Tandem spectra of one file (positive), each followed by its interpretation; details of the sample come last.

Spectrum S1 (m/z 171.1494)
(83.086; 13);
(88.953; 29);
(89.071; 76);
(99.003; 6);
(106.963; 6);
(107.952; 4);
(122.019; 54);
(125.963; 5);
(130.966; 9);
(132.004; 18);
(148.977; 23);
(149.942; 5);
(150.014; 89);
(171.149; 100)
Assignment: Ion formula probably C9H19N2O+. Possibly formed in the source. Some main peaks are unassigned, so the spectrum may be mixed. Retention time: 248 s.

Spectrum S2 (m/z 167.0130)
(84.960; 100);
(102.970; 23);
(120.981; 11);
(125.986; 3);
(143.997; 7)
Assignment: Likely inorganic or metal-containing ion. Retention time: 248 s.

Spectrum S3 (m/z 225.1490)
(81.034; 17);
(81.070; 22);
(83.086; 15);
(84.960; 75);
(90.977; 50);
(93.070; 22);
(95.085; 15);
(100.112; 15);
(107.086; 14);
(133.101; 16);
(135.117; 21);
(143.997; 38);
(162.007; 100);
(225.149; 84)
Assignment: C13H21O3+; most likely C13H20O3 as [M+H]+. No structure assigned. Retention time: 251 s.

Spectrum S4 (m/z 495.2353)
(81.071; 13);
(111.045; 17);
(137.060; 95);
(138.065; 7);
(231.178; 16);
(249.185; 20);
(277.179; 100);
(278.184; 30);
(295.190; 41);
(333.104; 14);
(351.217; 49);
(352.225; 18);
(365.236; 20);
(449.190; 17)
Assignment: Small ions: 81.071 C6H9+. Retention time: 251 s.

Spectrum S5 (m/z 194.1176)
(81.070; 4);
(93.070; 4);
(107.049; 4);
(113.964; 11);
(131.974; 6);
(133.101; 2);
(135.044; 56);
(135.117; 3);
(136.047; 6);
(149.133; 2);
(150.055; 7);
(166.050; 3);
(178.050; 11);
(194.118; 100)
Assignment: C11H16NO2+; most likely C11H15NO2 as [M+H]+. No structure assigned. Retention time: 253 s.
Peak formulas, by exact mass: 194.118: C11H16NO2+ precursor; 150.055: C8H8NO2+ (loss of C3H8); 135.117: C10H15+ (loss of CHNO2); 135.044: C8H7O2+ (loss of C3H9N); 107.049: C7H7O+ (loss of C4H9NO); 93.070: C7H9+; 81.070: C6H9+

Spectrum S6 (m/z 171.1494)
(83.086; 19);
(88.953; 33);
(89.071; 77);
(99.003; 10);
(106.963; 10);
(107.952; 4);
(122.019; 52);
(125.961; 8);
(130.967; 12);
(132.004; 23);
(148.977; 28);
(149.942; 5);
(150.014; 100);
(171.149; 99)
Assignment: Ion formula probably C9H19N2O+. The call may need more than this one scan. Some main peaks are unassigned, so the spectrum may be mixed. Retention time: 254 s.

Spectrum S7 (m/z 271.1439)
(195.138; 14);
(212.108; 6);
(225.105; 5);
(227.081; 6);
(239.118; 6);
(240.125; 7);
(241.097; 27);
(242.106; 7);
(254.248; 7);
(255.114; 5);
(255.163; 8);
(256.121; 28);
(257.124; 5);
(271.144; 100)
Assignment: Neutral losses: CH4O to 239.118. Ranked ion formulas (unconfirmed): C16H19N2O2+ (score 0.85, explains 56%). Top candidate: [M+H]+ of C16H18N2O2. Under C16H19N2O2+: peaks explained: 255.114 C15H15N2O2+, 241.097 C14H13N2O2+, 239.118 C15H15N2O+, 227.081 C13H11N2O2+, 212.108 C14H14NO+. Retention time: 254 s.

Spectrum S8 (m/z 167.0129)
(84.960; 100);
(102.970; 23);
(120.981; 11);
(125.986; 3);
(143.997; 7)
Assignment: Likely inorganic or metal-containing ion. Retention time: 256 s.

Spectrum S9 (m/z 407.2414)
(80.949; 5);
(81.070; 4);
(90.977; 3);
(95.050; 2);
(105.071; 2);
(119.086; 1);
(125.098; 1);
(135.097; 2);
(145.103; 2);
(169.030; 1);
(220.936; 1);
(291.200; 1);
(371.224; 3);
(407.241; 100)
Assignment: Composition C21H36NaO6+; not identified further. A better scan would help confirm this. Retention time: 258 s.

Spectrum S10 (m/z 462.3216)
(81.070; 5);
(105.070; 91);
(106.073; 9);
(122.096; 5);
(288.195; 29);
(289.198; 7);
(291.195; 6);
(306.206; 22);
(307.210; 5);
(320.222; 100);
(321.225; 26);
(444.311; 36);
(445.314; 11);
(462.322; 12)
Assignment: Ion formula probably C27H44NO5+. A better scan would help confirm this. Retention time: 260 s.
Peak formulas, by exact mass: 462.322: C27H44NO5+ precursor; 444.311: C27H42NO4+ (loss of H2O); 320.222: C19H30NO3+; 306.206: C18H28NO3+; 291.195: C18H27O3+; 288.195: C18H26NO2+; 122.096: C8H12N+; 105.070: C8H9+; 81.070: C6H9+

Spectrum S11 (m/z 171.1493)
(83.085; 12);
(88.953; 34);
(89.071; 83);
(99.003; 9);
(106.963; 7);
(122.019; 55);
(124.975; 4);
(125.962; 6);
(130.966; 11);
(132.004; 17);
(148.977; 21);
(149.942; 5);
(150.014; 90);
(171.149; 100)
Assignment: Ion formula probably C9H19N2O+. The call may need more than this one scan. Some main peaks are unassigned, so the spectrum may be mixed. Retention time: 260 s.

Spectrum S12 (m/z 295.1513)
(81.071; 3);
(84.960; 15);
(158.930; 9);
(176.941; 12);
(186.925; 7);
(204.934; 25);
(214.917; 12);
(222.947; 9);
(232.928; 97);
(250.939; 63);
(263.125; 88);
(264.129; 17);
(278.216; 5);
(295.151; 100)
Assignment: C14H24NaO5+; most likely C14H24O5 as [M+Na]+. No structure assigned. Some main peaks are unassigned, so the spectrum may be mixed. Retention time: 260 s.

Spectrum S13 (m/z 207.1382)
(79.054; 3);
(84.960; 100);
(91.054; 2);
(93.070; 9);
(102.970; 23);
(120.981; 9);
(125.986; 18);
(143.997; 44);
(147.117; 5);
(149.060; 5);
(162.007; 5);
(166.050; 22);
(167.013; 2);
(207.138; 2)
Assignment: Composition C13H19O2+; not identified further. A better scan would help confirm this. Some main peaks are unassigned, so the spectrum may be mixed. Retention time: 261 s.

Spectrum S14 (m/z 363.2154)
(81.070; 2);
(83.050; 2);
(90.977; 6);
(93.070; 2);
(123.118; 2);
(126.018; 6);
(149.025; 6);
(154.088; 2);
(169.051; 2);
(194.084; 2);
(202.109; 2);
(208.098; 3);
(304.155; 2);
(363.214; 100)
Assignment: Small ions: 123.118 C9H15+, 93.070 C7H9+, 83.050 C5H7O+, 81.070 C6H9+. Retention time: 261 s.

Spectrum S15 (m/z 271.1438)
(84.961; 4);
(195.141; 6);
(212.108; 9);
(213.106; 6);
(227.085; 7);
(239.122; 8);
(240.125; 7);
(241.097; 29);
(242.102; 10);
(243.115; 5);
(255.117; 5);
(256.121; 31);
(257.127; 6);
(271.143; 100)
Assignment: C16H19N2O2+; most likely C16H18N2O2 as [M+H]+. No structure assigned. A better scan would help confirm this. Retention time: 262 s.
Peak formulas, by exact mass: 271.143: C16H19N2O2+ precursor; 257.127: C15H17N2O2+ (loss of CH2); 256.121: C15H16N2O2+•; 241.097: C14H13N2O2+ (loss of C2H6); 240.125: C15H16N2O+•; 212.108: C14H14NO+ (loss of C2H5NO)

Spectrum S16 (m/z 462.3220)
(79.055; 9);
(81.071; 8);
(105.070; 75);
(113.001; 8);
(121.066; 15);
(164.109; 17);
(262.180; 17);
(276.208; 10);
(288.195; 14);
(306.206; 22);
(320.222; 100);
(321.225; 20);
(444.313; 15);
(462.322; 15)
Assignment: Ion formula probably C27H44NO5+. Retention time: 266 s.
Peak formulas, by exact mass: 462.322: C27H44NO5+ precursor; 444.313: C27H42NO4+ (loss of H2O); 320.222: C19H30NO3+; 306.206: C18H28NO3+; 288.195: C18H26NO2+; 262.180: C16H24NO2+; 105.070: C8H9+; 81.071: C6H9+; 79.055: C6H7+

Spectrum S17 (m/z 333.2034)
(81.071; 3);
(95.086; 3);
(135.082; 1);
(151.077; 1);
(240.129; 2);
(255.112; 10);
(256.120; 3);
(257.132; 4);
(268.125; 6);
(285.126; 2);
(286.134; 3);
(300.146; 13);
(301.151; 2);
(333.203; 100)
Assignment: Ion formula probably C18H30NaO4+. A better scan would help confirm this. Retention time: 267 s.

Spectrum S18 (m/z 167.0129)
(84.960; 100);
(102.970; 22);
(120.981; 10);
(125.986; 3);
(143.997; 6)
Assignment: Probably not a sample metabolite as such: calcium adduct ion, CaC5H7N2O2+. Retention time: 267 s.

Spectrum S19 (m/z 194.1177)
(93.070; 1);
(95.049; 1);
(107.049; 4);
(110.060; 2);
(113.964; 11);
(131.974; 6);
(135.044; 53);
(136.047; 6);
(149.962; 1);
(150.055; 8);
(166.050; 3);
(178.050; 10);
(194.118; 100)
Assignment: C11H16NO2+; most likely C11H15NO2 as [M+H]+. No structure assigned. Retention time: 269 s.
Peak formulas, by exact mass: 194.118: C11H16NO2+ precursor; 150.055: C8H8NO2+ (loss of C3H8); 135.044: C8H7O2+ (loss of C3H9N); 107.049: C7H7O+ (loss of C4H9NO)

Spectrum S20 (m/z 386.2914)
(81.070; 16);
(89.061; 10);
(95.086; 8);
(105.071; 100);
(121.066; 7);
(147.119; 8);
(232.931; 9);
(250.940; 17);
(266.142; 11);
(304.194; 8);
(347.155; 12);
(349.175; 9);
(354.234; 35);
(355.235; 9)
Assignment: Ion formula probably C21H40NO5+. A better scan would help confirm this. Retention time: 270 s.
Peak formulas, by exact mass: 121.066: C8H9O+; 105.071: C8H9+; 95.086: C7H11+; 81.070: C6H9+

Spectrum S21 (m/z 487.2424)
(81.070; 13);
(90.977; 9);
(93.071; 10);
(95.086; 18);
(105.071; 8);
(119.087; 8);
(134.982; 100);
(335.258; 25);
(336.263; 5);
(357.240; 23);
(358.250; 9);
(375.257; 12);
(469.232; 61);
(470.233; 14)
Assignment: Ion formula probably C22H41NaO8P+. Retention time: 271 s.
Peak formulas, by exact mass: 469.232: C22H39NaO7P+ (loss of H2O); 335.258: C21H35O3+; 134.982: CH5NaO4P+; 119.087: C9H11+; 105.071: C8H9+; 95.086: C7H11+; 93.071: C7H9+; 81.070: C6H9+

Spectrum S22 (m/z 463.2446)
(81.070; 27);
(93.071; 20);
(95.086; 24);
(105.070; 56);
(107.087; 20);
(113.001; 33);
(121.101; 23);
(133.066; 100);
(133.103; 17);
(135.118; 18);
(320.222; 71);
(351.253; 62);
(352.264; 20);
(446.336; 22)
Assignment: Small ions: 121.101 C9H13+, 107.087 C8H11+, 105.070 C8H9+, 95.086 C7H11+, 93.071 C7H9+, 81.070 C6H9+. Retention time: 271 s.

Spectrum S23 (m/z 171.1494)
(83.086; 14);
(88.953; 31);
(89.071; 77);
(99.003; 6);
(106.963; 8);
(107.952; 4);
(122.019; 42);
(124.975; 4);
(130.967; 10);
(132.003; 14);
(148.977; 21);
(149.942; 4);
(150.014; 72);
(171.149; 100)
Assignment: Ion formula probably C9H19N2O+. The call may need more than this one scan. Retention time: 272 s.

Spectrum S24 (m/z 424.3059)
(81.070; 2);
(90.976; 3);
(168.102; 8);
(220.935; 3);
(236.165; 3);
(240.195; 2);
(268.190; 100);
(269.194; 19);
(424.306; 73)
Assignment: Ranked ion formulas (unconfirmed): C24H42NO5+ (score 0.69, explains 67%). Under C24H42NO5+: fragments: 268.190 C15H26NO3+, 168.102 C9H14NO2+. Retention time: 273 s.

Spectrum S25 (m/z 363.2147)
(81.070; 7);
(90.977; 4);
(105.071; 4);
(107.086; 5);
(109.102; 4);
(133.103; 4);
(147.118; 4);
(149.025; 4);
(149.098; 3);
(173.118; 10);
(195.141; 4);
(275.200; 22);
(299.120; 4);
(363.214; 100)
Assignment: C19H32NaO5+; most likely C19H32O5 as [M+Na]+. No structure assigned. A better scan would help confirm this. Retention time: 273 s.
Peak formulas, by exact mass: 363.214: C19H32NaO5+ precursor; 173.118: C9H17O3+; 109.102: C8H13+; 107.086: C8H11+; 81.070: C6H9+

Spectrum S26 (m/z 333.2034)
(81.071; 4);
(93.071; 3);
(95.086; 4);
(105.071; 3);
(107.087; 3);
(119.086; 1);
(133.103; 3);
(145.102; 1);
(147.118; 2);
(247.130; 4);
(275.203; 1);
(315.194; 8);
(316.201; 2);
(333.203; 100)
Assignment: C18H30NaO4+; most likely C18H30O4 as [M+Na]+. No structure assigned. Retention time: 273 s.
Peak formulas, by exact mass: 333.203: C18H30NaO4+ precursor; 316.201: C18H29NaO3+•; 315.194: C18H28NaO3+ (loss of H2O); 247.130: C13H20NaO3+ (loss of C5H10O); 145.102: C11H13+; 119.086: C9H11+; 107.087: C8H11+; 105.071: C8H9+; 95.086: C7H11+; 93.071: C7H9+; 81.071: C6H9+

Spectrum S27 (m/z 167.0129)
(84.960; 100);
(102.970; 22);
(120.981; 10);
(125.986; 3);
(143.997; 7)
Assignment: Likely inorganic or metal-containing ion. Retention time: 273 s.

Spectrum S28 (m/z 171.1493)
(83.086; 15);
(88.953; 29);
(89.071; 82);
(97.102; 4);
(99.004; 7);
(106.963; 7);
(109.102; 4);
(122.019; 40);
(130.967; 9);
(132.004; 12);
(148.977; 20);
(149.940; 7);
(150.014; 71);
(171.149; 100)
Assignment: Ion formula probably C9H19N2O+. The call may need more than this one scan. Retention time: 278 s.

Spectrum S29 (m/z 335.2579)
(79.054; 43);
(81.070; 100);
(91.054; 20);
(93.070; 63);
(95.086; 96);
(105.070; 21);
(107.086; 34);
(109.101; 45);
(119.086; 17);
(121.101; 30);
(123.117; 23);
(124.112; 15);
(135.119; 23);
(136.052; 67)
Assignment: Small ions: 124.112 C8H14N+, 123.117 C9H15+, 121.101 C9H13+, 119.086 C9H11+, 109.101 C8H13+, 107.086 C8H11+, 105.070 C8H9+, 95.086 C7H11+, 93.070 C7H9+, 91.054 C7H7+, 81.070 C6H9+, 79.054 C6H7+. Often a marker: 91.054 (benzyl or tropylium); isomers are possible. Retention time: 281 s.

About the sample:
Species: Zea mays with Bacillus subtilis
Instrument: Q-Exactive
Preparation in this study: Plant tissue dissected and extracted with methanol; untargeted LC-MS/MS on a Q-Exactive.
Extract: methanol
Treatment: Bacillus subtilis inoculation
Material: corn plant tissue
Dataset: Corn-Bacillus Interaction V
